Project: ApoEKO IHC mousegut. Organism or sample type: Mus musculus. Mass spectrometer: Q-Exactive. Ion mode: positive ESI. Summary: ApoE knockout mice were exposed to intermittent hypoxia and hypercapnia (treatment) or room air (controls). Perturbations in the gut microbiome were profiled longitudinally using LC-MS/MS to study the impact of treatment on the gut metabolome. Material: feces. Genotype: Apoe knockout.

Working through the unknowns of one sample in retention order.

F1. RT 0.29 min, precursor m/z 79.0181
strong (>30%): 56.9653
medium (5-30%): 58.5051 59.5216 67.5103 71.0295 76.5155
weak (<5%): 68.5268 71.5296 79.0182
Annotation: Tentative composition C5H3O+. Possibly formed in the source. Much of the strong signal is not assigned to this ion.

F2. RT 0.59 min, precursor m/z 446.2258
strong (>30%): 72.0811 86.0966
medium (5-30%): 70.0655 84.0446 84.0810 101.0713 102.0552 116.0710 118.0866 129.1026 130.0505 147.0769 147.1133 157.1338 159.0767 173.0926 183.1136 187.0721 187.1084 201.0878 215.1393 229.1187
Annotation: Likely formula C18H31N5O8 ([M+H]+, ion C18H32N5O8+).
Fragment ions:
  m/z 70.0655 C4H8N+
  m/z 72.0811 C4H10N+
  m/z 84.0446 C4H6NO+
  m/z 84.0810 C5H10N+
  m/z 86.0966 C5H12N+
  m/z 101.0713 C4H9N2O+
  m/z 102.0552 C4H8NO2+
  m/z 116.0710 C5H10NO2+
  m/z 118.0866 C5H12NO2+
  m/z 129.1026 C6H13N2O+
  m/z 130.0505 C5H8NO3+
  m/z 147.0769 C5H11N2O3+
  m/z 147.1133 C6H15N2O2+
  m/z 157.1338 C8H17N2O+
  m/z 159.0767 C6H11N2O3+
  m/z 173.0926 C7H13N2O3+
  m/z 183.1136 C9H15N2O2+
  m/z 187.0721 C7H11N2O4+
  m/z 187.1084 C8H15N2O3+
  m/z 201.0878 C8H13N2O4+
  m/z 215.1393 C10H19N2O3+
  m/z 229.1187 C10H17N2O4+

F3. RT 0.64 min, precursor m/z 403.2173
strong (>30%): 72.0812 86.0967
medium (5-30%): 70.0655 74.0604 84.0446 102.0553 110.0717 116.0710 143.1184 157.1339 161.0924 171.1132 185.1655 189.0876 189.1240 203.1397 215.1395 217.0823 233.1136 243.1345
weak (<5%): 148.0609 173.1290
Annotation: Fragments with one fitting formula: 171.1132 C8H15N2O2+, 161.0924 C6H13N2O3+, 157.1339 C8H17N2O+, 143.1184 C7H15N2O+, 116.0710 C5H10NO2+, 110.0717 C5H8N3+, 102.0553 C4H8NO2+, 86.0967 C5H12N+, 84.0446 C4H6NO+, 74.0604 C3H8NO+, 72.0812 C4H10N+, 70.0655 C4H8N+.

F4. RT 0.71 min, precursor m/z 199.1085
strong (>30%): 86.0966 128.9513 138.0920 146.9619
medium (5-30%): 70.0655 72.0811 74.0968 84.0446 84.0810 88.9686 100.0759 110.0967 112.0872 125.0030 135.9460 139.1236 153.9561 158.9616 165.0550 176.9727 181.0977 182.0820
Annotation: Tentative composition C9H15N2O3+. This ion alone may not settle the call.
Fragment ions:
  m/z 70.0655 C4H8N+
  m/z 72.0811 C4H10N+
  m/z 74.0968 C4H12N+
  m/z 84.0446 C4H6NO+
  m/z 84.0810 C5H10N+
  m/z 86.0966 C5H12N+
  m/z 100.0759 C5H10NO+
  m/z 110.0967 C7H12N+
  m/z 138.0920 C8H12NO+
  m/z 181.0977 C9H13N2O2+
  m/z 182.0820 C9H12NO3+

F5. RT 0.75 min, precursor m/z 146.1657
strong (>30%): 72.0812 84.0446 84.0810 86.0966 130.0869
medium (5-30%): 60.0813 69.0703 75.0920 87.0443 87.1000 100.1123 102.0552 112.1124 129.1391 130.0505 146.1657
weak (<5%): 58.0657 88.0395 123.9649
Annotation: Likely spermidine, NCCCCNCCCN (C7H19N3, [M+H]+). Much of the strong signal is not assigned to this ion.

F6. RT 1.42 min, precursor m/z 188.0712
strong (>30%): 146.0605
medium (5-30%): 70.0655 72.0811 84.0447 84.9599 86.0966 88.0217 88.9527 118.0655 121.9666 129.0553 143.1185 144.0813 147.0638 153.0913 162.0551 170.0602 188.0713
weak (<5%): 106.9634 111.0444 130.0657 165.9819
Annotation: Tentative composition C11H10NO2+.
Fragment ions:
  m/z 84.0447 C4H6NO+
  m/z 111.0444 C6H7O2+
  m/z 118.0655 C8H8N+
  m/z 130.0657 C9H8N+
  m/z 144.0813 C10H10N+
  m/z 146.0605 C9H8NO+
  m/z 162.0551 C9H8NO2+
  m/z 170.0602 C11H8NO+
  m/z 188.0713 precursor

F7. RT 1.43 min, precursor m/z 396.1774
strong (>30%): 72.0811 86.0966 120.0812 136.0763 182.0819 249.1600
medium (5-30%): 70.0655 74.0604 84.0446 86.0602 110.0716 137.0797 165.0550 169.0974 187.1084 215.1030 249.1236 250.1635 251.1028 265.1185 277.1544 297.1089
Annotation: [M+H]+ of C18H25N3O7; a weak lead is Asp-Val-Tyr, CC(C)C(NC(=O)C(N)CC(=O)O)C(=O)NC(Cc1ccc(O)cc1)C(=O)O or something close to it.
Ranked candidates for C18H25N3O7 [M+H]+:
  Asp-Val-Tyr, CC(C)C(NC(=O)C(N)CC(=O)O)C(=O)NC(Cc1ccc(O)cc1)C(=O)O, p=0.57
  Val-Asp-Tyr, CC(C)C(N)C(=O)NC(CC(=O)O)C(=O)NC(Cc1ccc(O)cc1)C(=O)O, p=0.06
  other, p=0.37
Fragment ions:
  m/z 70.0655 C4H8N+
  m/z 72.0811 C4H10N+
  m/z 74.0604 C3H8NO+
  m/z 84.0446 C4H6NO+
  m/z 86.0602 C4H8NO+
  m/z 86.0966 C5H12N+
  m/z 110.0716 C5H8N3+
  m/z 120.0812 C8H10N+
  m/z 136.0763 C8H10NO+
  m/z 165.0550 C9H9O3+
  m/z 169.0974 C8H13N2O2+
  m/z 182.0819 C9H12NO3+
  m/z 187.1084 C8H15N2O3+
  m/z 215.1030 C9H15N2O4+
  m/z 249.1236 C13H17N2O3+
  m/z 249.1600 C14H21N2O2+
  m/z 251.1028 C12H15N2O4+
  m/z 265.1185 C13H17N2O4+
  m/z 277.1544 C15H21N2O3+
  m/z 297.1089 C13H17N2O6+

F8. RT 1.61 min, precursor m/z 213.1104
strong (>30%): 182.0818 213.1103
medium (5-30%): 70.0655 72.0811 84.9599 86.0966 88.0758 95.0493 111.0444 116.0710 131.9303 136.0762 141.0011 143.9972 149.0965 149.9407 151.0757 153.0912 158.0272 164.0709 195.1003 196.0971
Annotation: Losses from the precursor: H2O to 195.1003. Fragments with one fitting formula: 136.0762 C8H10NO+, 95.0493 C6H7O+, 88.0758 C4H10NO+, 72.0811 C4H10N+, 70.0655 C4H8N+.
